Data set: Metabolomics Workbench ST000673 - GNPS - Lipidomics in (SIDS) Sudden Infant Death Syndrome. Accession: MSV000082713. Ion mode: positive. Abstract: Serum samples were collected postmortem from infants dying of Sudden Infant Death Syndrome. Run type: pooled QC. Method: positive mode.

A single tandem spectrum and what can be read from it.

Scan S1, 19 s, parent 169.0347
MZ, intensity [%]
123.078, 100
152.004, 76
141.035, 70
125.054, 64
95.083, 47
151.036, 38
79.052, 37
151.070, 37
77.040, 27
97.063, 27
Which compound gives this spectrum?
No confident match or formula.
